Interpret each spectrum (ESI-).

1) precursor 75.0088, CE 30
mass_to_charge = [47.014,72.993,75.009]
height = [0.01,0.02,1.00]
Composition C2H3O3-; not identified further. May be an in-source fragment. Retention 0.7 min.

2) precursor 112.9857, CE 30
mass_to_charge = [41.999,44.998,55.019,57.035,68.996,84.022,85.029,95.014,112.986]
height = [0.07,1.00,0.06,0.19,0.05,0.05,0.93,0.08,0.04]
C2F3O2-; most likely C2HF3O2 as [M-H]-. No structure assigned. Much of the strong signal is not assigned to this ion. The spectrum may be mixed. Retention 0.7 min.

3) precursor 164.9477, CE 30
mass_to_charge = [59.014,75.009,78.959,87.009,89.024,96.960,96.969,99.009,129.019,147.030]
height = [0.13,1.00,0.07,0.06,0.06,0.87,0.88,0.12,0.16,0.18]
No annotation. The spectrum may be mixed. Retention 0.7 min.

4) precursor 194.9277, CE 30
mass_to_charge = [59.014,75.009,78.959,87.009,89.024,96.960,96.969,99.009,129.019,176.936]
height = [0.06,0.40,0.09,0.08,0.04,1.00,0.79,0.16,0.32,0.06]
Likely inorganic or metal-containing ion. A better scan would help confirm this. Estimated probability 0.78. The spectrum may be mixed. Retention 0.7 min.

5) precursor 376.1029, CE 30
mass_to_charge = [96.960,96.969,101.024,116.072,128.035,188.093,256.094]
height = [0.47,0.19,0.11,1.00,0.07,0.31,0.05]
By mass alone: 128.035 C5H6NO3-, 116.072 C5H10NO2-, 101.024 C4H5O3-. Retention 0.7 min.

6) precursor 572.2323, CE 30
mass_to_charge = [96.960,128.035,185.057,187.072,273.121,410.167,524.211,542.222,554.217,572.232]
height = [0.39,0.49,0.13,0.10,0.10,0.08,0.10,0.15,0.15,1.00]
Losses from the precursor: CH2O to 542.222. By mass alone: 128.035 C5H6NO3-. Retention 0.7 min.

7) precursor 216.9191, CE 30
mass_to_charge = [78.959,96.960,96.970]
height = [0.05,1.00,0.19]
Likely inorganic or metal-containing ion. Estimated probability 0.80. The spectrum may be mixed. Retention 0.7 min.

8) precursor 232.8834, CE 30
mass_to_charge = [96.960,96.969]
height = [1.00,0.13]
Likely inorganic or metal-containing ion. Estimated probability 0.80. The spectrum may be mixed. Retention 0.7 min.

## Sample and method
Sample origin: Lacticaseibacillus casei
Instrument: Thermo Orbitrap Exploris 120
Sample: dose: 1.5 mM; method: negative ion mode, reversed phase; medium: MRS; time: 2 hours; treatment: hydrogen peroxide oxidative stress; material: bacterial cells; genotype: evolved strain
Title: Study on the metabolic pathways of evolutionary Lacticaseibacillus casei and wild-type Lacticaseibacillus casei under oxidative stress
